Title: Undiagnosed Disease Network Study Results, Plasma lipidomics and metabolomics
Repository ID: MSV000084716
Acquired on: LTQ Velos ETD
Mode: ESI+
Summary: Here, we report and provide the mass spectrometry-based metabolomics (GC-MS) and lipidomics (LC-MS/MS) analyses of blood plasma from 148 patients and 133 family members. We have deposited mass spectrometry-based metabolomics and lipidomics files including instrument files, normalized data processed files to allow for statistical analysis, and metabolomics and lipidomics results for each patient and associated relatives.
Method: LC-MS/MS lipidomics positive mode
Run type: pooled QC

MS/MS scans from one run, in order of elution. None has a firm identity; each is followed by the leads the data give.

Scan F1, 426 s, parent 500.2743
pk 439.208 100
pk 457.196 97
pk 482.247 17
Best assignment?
The ion is C23H44NNaO7P+. This scan alone may not settle the call. Some main peaks are unassigned, so the spectrum may be mixed.

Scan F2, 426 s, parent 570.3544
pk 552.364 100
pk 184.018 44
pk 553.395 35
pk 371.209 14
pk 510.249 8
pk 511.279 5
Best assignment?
The ion is C30H53NO7P+. This scan alone may not settle the call. Some main peaks are unassigned, so the spectrum may be mixed.

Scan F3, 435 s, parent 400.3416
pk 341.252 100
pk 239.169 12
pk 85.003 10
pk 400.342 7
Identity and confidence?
Best ion formula, uncertain: C23H46NO4+. This scan alone may not settle the call. Some main peaks are unassigned, so the spectrum may be mixed.

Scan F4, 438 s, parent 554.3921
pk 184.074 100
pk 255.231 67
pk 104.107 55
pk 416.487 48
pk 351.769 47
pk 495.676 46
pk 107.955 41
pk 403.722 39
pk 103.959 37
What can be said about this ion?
Best ion formula, uncertain: C26H57N3O7P+. This scan alone may not settle the call.

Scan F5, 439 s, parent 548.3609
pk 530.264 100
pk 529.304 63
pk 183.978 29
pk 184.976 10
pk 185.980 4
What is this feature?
Best ion formula, uncertain: C28H53NO7P+. The selected precursor is its M+2 isotope peak.

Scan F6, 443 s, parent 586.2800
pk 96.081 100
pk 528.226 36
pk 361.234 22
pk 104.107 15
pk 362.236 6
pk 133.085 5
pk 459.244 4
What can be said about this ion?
Low-mass fragments fit 104.107 C5H14NO+, 96.081 C6H10N+. No formula scored well. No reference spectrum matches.

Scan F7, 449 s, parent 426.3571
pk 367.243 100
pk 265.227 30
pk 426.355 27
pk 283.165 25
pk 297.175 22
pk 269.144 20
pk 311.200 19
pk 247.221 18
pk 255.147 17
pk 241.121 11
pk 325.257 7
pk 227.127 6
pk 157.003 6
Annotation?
Best ion formula, uncertain: C25H48NO4+. This scan alone may not settle the call. Some main peaks are unassigned, so the spectrum may be mixed.

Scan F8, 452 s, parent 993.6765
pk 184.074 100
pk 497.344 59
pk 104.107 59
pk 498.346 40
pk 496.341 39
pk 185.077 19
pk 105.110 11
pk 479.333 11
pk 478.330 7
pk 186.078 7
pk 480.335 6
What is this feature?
Best ion formula, uncertain: C48H101N2O14P2+. The selected precursor is its M+2 isotope peak. Estimated probability 0.86.
